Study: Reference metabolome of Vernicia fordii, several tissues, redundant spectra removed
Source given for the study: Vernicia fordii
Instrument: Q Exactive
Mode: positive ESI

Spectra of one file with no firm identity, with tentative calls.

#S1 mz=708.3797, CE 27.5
Masse 55.055 Int. 30 = C4H7+
Masse 57.034 Int. 28 = C3H5O+
Masse 67.055 Int. 47 = C5H7+
Masse 79.055 Int. 44 = C6H7+
Masse 81.034 Int. 87 = C5H5O+
Masse 81.071 Int. 41 = C6H9+
Masse 83.050 Int. 27 = C5H7O+
Masse 83.086 Int. 34 = C6H11+
Masse 85.029 Int. 32 = C4H5O2+
Masse 91.055 Int. 44 = C7H7+
Masse 93.070 Int. 32 = C7H9+
Masse 95.050 Int. 43 = C6H7O+
Masse 105.070 Int. 28 = C8H9+
Masse 107.086 Int. 19 = C8H11+
Masse 119.086 Int. 29 = C9H11+
Masse 129.055 Int. 39 = C6H9O3+
Masse 133.101 Int. 19 = C10H13+
Masse 147.117 Int. 22 = C11H15+
Masse 157.101 Int. 21 = C12H13+
Masse 175.112 Int. 22 = C12H15O+
Masse 193.122 Int. 75 = C12H17O2+
Masse 199.133 Int. 19 = C11H19O3+
Masse 211.133 Int. 100 = C12H19O3+
Masse 267.159 Int. 36 = C15H23O4+
Masse 285.169 Int. 76 = C15H25O5+
Masse 301.164 Int. 92 = C15H25O6+
Masse 493.279 Int. 20
Masse 511.290 Int. 85 = C27H43O9+
Identity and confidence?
C33H58NO15+; most likely C33H54O15 as [M+NH4]+. No structure assigned.

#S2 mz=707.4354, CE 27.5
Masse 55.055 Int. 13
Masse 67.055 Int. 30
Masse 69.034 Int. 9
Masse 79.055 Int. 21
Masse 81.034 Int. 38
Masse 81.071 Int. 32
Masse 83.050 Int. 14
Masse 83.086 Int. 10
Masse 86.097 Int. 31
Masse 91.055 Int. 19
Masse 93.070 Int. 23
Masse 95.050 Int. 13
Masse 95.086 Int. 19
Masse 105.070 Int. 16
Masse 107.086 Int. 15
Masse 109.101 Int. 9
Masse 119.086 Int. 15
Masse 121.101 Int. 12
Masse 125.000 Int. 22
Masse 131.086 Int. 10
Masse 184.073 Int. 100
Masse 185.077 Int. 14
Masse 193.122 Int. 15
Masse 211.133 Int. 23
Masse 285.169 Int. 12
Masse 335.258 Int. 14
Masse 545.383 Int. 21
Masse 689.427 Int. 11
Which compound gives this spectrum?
Neutral losses: H2O to 689.427, C6H10O5 to 545.383. Small ions: 131.086 C10H11+, 121.101 C9H13+, 119.086 C9H11+, 109.101 C8H13+, 107.086 C8H11+, 105.070 C8H9+, 95.086 C7H11+, 95.050 C6H7O+, 93.070 C7H9+, 91.055 C7H7+, 86.097 C5H12N+, 83.086 C6H11+, 83.050 C5H7O+, 81.071 C6H9+, 81.034 C5H5O+, 79.055 C6H7+.

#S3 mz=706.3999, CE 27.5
Masse 55.055 Int. 16 = C4H7+
Masse 67.055 Int. 49 = C5H7+
Masse 71.050 Int. 23 = C4H7O+
Masse 79.055 Int. 25 = C6H7+
Masse 81.034 Int. 15 = C5H5O+
Masse 81.071 Int. 85 = C6H9+
Masse 83.050 Int. 14 = C5H7O+
Masse 83.086 Int. 12 = C6H11+
Masse 85.065 Int. 10 = C5H9O+
Masse 91.055 Int. 23 = C7H7+
Masse 93.070 Int. 32 = C7H9+
Masse 95.086 Int. 15 = C7H11+
Masse 105.070 Int. 14 = C8H9+
Masse 107.050 Int. 9 = C7H7O+
Masse 107.086 Int. 20 = C8H11+
Masse 117.070 Int. 9 = C9H9+
Masse 121.101 Int. 9 = C9H13+
Masse 123.117 Int. 13 = C9H15+
Masse 133.101 Int. 15 = C10H13+
Masse 135.117 Int. 13 = C10H15+
Masse 145.101 Int. 13 = C11H13+
Masse 163.112 Int. 19 = C11H15O+
Masse 269.174 Int. 8 = C15H25O4+
Masse 283.154 Int. 22 = C15H23O5+
Masse 301.201 Int. 9 = C16H29O5+
Masse 451.269 Int. 74 = C25H39O7+
Masse 477.284 Int. 33
Masse 509.311 Int. 100 = C28H45O8+
Identity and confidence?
A weak lead: MGDG 25:4;O4, C34H56O14, [M+NH4]+.

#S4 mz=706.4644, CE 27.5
Masse 60.082 Int. 6 = C3H10N+
Masse 86.097 Int. 30 = C5H12N+
Masse 125.000 Int. 20 = C2H6O4P+
Masse 184.073 Int. 100 = C5H15NO4P+
Masse 706.465 Int. 9 = C36H69NO10P+ (precursor)
What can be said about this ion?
The ion is C36H69NO10P+. Class: Glycerophospholipids.

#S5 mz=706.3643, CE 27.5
Masse 55.019 Int. 18 = C3H3O+
Masse 55.055 Int. 27 = C4H7+
Masse 57.034 Int. 23 = C3H5O+
Masse 67.055 Int. 34 = C5H7+
Masse 79.055 Int. 40 = C6H7+
Masse 81.034 Int. 29 = C5H5O+
Masse 81.070 Int. 31 = C6H9+
Masse 83.050 Int. 22 = C5H7O+
Masse 83.086 Int. 21 = C6H11+
Masse 91.055 Int. 27 = C7H7+
Masse 93.070 Int. 38 = C7H9+
Masse 95.050 Int. 24 = C6H7O+
Masse 95.086 Int. 15 = C7H11+
Masse 105.070 Int. 17 = C8H9+
Masse 107.086 Int. 21 = C8H11+
Masse 116.047 Int. 13
Masse 119.086 Int. 15 = C9H11+
Masse 125.096 Int. 18 = C8H13O+
Masse 129.055 Int. 28 = C6H9O3+
Masse 135.117 Int. 16 = C10H15+
Masse 145.101 Int. 17 = C11H13+
Masse 163.112 Int. 29 = C11H15O+
Masse 227.127 Int. 21 = C12H19O4+
Masse 267.159 Int. 14 = C15H23O4+
Masse 283.154 Int. 99 = C15H23O5+
Masse 301.164 Int. 83 = C15H25O6+
Masse 475.270 Int. 14
Masse 509.274 Int. 100 = C27H41O9+
Identity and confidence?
A weak lead: MGDG 24:5;O5, C33H52O15, [M+NH4]+.

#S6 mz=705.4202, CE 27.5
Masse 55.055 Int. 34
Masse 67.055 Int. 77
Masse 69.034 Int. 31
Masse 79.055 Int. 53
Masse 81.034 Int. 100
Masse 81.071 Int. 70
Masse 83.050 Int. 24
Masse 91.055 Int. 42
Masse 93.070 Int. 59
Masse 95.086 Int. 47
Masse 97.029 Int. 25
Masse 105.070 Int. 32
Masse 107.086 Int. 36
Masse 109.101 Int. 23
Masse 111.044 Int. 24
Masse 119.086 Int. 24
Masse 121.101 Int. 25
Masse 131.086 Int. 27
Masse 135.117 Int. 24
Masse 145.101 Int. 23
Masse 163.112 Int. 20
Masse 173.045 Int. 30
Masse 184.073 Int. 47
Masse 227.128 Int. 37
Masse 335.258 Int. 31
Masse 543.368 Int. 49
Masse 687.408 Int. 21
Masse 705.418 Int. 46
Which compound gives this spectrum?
Neutral losses: C6H10O5 to 543.368. Small ions: 173.045 C7H9O5+, 163.112 C11H15O+, 145.101 C11H13+, 135.117 C10H15+, 131.086 C10H11+, 121.101 C9H13+, 119.086 C9H11+, 111.044 C6H7O2+, 109.101 C8H13+, 107.086 C8H11+, 105.070 C8H9+, 97.029 C5H5O2+, 95.086 C7H11+, 93.070 C7H9+, 91.055 C7H7+, 83.050 C5H7O+, 81.071 C6H9+, 81.034 C5H5O+, 79.055 C6H7+.

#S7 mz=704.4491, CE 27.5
Masse 60.082 Int. 6 = C3H10N+
Masse 71.074 Int. 3
Masse 86.097 Int. 29 = C5H12N+
Masse 125.000 Int. 21 = C2H6O4P+
Masse 184.073 Int. 100 = C5H15NO4P+
Masse 704.449 Int. 8 = C36H67NO10P+ (precursor)
Identity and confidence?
A weak lead: PC 28:3;O2, C36H66NO10P, [M+H]+.

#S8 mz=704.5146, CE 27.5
Masse 55.055 Int. 6 = C4H7+
Masse 57.071 Int. 28 = C4H9+
Masse 67.055 Int. 10 = C5H7+
Masse 69.071 Int. 5 = C5H9+
Masse 71.086 Int. 28 = C5H11+
Masse 73.065 Int. 10 = C4H9O+
Masse 79.055 Int. 9 = C6H7+
Masse 81.034 Int. 6 = C5H5O+
Masse 81.071 Int. 11 = C6H9+
Masse 83.086 Int. 7 = C6H11+
Masse 85.102 Int. 26 = C6H13+
Masse 87.045 Int. 11 = C4H7O2+
Masse 89.060 Int. 100 = C4H9O2+
Masse 91.055 Int. 7 = C7H7+
Masse 93.070 Int. 9 = C7H9+
Masse 95.086 Int. 6 = C7H11+
Masse 105.070 Int. 6 = C8H9+
Masse 107.071 Int. 6 = C4H11O3+
Masse 107.086 Int. 6 = C8H11+
Masse 117.091 Int. 10 = C6H13O2+
Masse 131.086 Int. 5 = C10H11+
Masse 133.086 Int. 55 = C6H13O3+
Masse 177.112 Int. 23 = C8H17O4+
Masse 185.190 Int. 5 = C12H25O+
Masse 229.216 Int. 13 = C14H29O2+
Masse 273.242 Int. 8 = C16H33O3+
Masse 687.498 Int. 5
Masse 704.518 Int. 6 = C34H74NO13+ (precursor)
Which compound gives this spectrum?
Tentatively CCCCCCCCCCOCCOCCOCCOCCOCCOCCOCCOCCOCCOCCOCCOCCO or a related isomer (C34H70O13, [M+NH4]+). Class: Organooxygen compounds.
Possible structures for C34H70O13 [M+NH4]+ (probability): CCCCCCCCCCOCCOCCOCCOCCOCCOCCOCCOCCOCCOCCOCCOCCO (0.54); something else (0.46)

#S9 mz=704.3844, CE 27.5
Masse 55.055 Int. 20 = C4H7+
Masse 57.034 Int. 11 = C3H5O+
Masse 67.055 Int. 38 = C5H7+
Masse 69.071 Int. 10 = C5H9+
Masse 79.055 Int. 48 = C6H7+
Masse 81.034 Int. 17 = C5H5O+
Masse 81.071 Int. 35 = C6H9+
Masse 83.050 Int. 15 = C5H7O+
Masse 91.055 Int. 37 = C7H7+
Masse 93.070 Int. 48 = C7H9+
Masse 95.050 Int. 21 = C6H7O+
Masse 95.086 Int. 19 = C7H11+
Masse 105.070 Int. 29 = C8H9+
Masse 107.049 Int. 12 = C7H7O+
Masse 107.086 Int. 20 = C8H11+
Masse 119.086 Int. 19 = C9H11+
Masse 129.055 Int. 18 = C6H9O3+
Masse 129.070 Int. 13 = C10H9+
Masse 133.101 Int. 10 = C10H13+
Masse 145.101 Int. 10 = C11H13+
Masse 147.117 Int. 29 = C11H15+
Masse 171.116 Int. 20 = C13H15+
Masse 207.138 Int. 21 = C13H19O2+
Masse 227.128 Int. 11 = C12H19O4+
Masse 281.175 Int. 54 = C16H25O4+
Masse 301.164 Int. 45 = C15H25O6+
Masse 435.273 Int. 12 = C25H39O6+
Masse 507.295 Int. 100 = C28H43O8+
What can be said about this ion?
C34H58NO14+; most likely C34H54O14 as [M+NH4]+. No structure assigned.

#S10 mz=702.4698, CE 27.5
Masse 60.082 Int. 6 = C3H10N+
Masse 71.074 Int. 3
Masse 86.097 Int. 31 = C5H12N+
Masse 125.000 Int. 21 = C2H6O4P+
Masse 184.073 Int. 100 = C5H15NO4P+
Masse 702.471 Int. 11 = C37H69NO9P+ (precursor)
What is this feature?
Tentative composition C37H69NO9P+.

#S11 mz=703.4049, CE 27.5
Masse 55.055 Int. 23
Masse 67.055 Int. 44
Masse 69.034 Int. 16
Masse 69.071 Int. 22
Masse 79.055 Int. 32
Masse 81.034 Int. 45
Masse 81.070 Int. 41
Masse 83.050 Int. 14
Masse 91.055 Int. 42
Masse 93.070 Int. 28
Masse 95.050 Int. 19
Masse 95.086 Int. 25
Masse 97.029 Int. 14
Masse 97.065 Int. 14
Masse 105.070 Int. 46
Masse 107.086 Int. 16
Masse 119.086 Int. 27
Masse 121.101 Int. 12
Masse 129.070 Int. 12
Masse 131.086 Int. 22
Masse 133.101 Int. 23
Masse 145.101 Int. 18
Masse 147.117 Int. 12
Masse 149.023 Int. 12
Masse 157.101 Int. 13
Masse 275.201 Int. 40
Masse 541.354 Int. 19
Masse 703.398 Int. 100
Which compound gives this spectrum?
Neutral losses: C6H10O5 to 541.354. Small ions: 157.101 C12H13+, 147.117 C11H15+, 145.101 C11H13+, 133.101 C10H13+, 131.086 C10H11+, 129.070 C10H9+, 121.101 C9H13+, 119.086 C9H11+, 107.086 C8H11+, 105.070 C8H9+, 97.065 C6H9O+, 97.029 C5H5O2+, 95.086 C7H11+, 95.050 C6H7O+, 93.070 C7H9+, 91.055 C7H7+, 81.070 C6H9+, 81.034 C5H5O+, 79.055 C6H7+.

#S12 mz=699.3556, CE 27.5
Masse 185.042 Int. 1
Masse 301.202 Int. 1 = C16H29O5+
Masse 347.094 Int. 1
Masse 537.303 Int. 18 = C27H46NaO9+
Masse 538.309 Int. 1
Masse 699.355 Int. 100 = C33H56NaO14+ (precursor)
Best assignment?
Tentative composition C33H56NaO14+.

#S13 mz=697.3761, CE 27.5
Masse 55.055 Int. 1 = C4H7+
Masse 57.034 Int. 2 = C3H5O+
Masse 61.029 Int. 5 = C2H5O2+
Masse 67.055 Int. 6 = C5H7+
Masse 69.034 Int. 3 = C4H5O+
Masse 71.050 Int. 3 = C4H7O+
Masse 73.029 Int. 3 = C3H5O2+
Masse 79.055 Int. 2 = C6H7+
Masse 81.034 Int. 2 = C5H5O+
Masse 81.071 Int. 7 = C6H9+
Masse 83.086 Int. 1 = C6H11+
Masse 85.029 Int. 5 = C4H5O2+
Masse 91.039 Int. 3 = C3H7O3+
Masse 91.055 Int. 3 = C7H7+
Masse 93.070 Int. 4 = C7H9+
Masse 97.029 Int. 3 = C5H5O2+
Masse 101.024 Int. 2 = C4H5O3+
Masse 105.070 Int. 1 = C8H9+
Masse 107.086 Int. 2 = C8H11+
Masse 133.101 Int. 2 = C10H13+
Masse 149.132 Int. 3 = C11H17+
Masse 243.084 Int. 2 = C9H16NaO6+
Masse 413.179 Int. 2 = C18H30NaO9+
Masse 453.210 Int. 9 = C21H34NaO9+
Masse 485.238 Int. 7 = C24H37O10+
Masse 567.315 Int. 2 = C28H48NaO10+
Masse 625.319 Int. 9 = C30H50NaO12+ loss of C4H8O
Masse 697.376 Int. 100 = C34H58NaO13+ (precursor)
Identity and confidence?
Tentative composition C34H58NaO13+.

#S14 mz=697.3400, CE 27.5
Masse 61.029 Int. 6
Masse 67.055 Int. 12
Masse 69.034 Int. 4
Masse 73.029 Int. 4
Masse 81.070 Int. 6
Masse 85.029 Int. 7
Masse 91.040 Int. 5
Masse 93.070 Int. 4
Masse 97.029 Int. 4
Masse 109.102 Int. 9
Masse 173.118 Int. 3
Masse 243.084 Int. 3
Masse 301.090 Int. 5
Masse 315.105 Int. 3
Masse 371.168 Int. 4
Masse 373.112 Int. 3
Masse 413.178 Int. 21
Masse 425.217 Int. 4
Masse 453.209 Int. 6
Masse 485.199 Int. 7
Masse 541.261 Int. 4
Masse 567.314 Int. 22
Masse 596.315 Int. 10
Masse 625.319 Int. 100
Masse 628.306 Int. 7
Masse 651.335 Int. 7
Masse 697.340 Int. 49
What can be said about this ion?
Small ions: 109.102 C8H13+, 91.040 C3H7O3+, 85.029 C4H5O2+, 81.070 C6H9+. Formula candidates: C33H54NaO14+ 0.35.

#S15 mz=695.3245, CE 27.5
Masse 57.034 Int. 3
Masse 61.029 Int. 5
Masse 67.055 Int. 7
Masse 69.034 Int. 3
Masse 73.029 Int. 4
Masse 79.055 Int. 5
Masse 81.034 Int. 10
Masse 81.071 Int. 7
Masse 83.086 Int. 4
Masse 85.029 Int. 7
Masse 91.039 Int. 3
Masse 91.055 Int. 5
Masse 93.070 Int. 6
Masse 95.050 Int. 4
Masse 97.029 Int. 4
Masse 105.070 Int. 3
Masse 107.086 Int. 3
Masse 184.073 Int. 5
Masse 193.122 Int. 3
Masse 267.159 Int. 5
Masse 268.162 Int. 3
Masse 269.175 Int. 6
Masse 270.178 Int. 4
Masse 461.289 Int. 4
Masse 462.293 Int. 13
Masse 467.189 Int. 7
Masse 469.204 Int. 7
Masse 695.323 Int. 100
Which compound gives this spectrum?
Small ions: 107.086 C8H11+, 105.070 C8H9+, 97.029 C5H5O2+, 95.050 C6H7O+, 93.070 C7H9+, 91.055 C7H7+, 91.039 C3H7O3+, 85.029 C4H5O2+, 83.086 C6H11+, 81.071 C6H9+, 81.034 C5H5O+, 79.055 C6H7+.

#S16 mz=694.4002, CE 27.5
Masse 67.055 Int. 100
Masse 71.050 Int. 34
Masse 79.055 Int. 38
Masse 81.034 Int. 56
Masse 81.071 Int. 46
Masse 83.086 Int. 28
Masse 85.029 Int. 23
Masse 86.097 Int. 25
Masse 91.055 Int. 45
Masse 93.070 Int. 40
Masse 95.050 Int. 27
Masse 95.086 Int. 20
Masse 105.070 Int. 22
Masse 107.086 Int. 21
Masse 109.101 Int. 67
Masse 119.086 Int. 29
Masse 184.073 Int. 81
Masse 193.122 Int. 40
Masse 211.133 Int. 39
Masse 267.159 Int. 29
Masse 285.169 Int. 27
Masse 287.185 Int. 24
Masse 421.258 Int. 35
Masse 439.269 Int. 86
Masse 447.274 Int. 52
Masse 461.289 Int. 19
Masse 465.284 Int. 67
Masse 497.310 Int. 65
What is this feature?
Small ions: 119.086 C9H11+, 109.101 C8H13+, 107.086 C8H11+, 105.070 C8H9+, 95.086 C7H11+, 95.050 C6H7O+, 93.070 C7H9+, 91.055 C7H7+, 86.097 C5H12N+, 85.029 C4H5O2+, 83.086 C6H11+, 81.071 C6H9+, 81.034 C5H5O+, 79.055 C6H7+.

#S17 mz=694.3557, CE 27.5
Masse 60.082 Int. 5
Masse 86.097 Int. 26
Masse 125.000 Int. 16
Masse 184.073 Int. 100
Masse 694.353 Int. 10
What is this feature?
Small ions: 86.097 C5H12N+. Formula candidates: C37H53NNaO10+ 0.47.

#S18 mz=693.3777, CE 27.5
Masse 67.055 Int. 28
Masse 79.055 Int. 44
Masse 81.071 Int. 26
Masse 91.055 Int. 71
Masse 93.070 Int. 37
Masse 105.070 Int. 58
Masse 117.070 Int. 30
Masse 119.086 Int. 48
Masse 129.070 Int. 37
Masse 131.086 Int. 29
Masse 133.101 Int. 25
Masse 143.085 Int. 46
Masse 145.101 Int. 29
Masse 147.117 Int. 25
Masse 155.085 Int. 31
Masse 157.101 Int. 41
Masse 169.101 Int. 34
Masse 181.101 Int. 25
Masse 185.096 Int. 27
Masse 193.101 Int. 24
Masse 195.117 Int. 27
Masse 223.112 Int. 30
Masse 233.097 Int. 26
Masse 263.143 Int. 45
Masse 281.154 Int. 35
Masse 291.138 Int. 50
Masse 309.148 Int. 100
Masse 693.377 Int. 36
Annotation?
Formula candidates: C44H53O7+ 0.75. Top candidate: [M+H]+ of C44H52O7. If C44H53O7+: assigned ions: 309.148 C20H21O3+, 291.138 C20H19O2+, 281.154 C19H21O2+, 263.143 C19H19O+, 233.097 C17H13O+, 223.112 C16H15O+, 195.117 C15H15+, 193.101 C15H13+, 185.096 C13H13O+, 181.101 C14H13+, 169.101 C13H13+, 157.101 C12H13+, 155.085 C12H11+, 147.117 C11H15+, 145.101 C11H13+, 143.085 C11H11+, 133.101 C10H13+, 131.086 C10H11+, 129.070 C10H9+, 119.086 C9H11+, 117.070 C9H9+, 105.070 C8H9+, 93.070 C7H9+, 91.055 C7H7+, 81.071 C6H9+, 79.055 C6H7+, 67.055 C5H7+.

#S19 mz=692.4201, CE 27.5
Masse 55.055 Int. 19 = C4H7+
Masse 67.055 Int. 78 = C5H7+
Masse 69.071 Int. 14 = C5H9+
Masse 71.050 Int. 21 = C4H7O+
Masse 79.055 Int. 29 = C6H7+
Masse 81.070 Int. 100 = C6H9+
Masse 83.086 Int. 16 = C6H11+
Masse 91.055 Int. 27 = C7H7+
Masse 93.070 Int. 41 = C7H9+
Masse 95.086 Int. 19 = C7H11+
Masse 97.065 Int. 10 = C6H9O+
Masse 105.070 Int. 11 = C8H9+
Masse 107.086 Int. 27 = C8H11+
Masse 109.101 Int. 23 = C8H13+
Masse 121.101 Int. 11 = C9H13+
Masse 123.117 Int. 15 = C9H15+
Masse 133.101 Int. 22 = C10H13+
Masse 135.117 Int. 11 = C10H15+
Masse 149.132 Int. 16 = C11H17+
Masse 159.117 Int. 10 = C12H15+
Masse 195.138 Int. 15 = C12H19O2+
Masse 229.143 Int. 25 = C12H21O4+
Masse 269.174 Int. 41 = C15H25O4+
Masse 301.203 Int. 16
Masse 423.274 Int. 16 = C24H39O6+
Masse 437.289 Int. 57 = C25H41O6+
Masse 463.305 Int. 25
Masse 495.335 Int. 84 = C31H45NO4+•
What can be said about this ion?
Tentative composition C34H62NO13+.
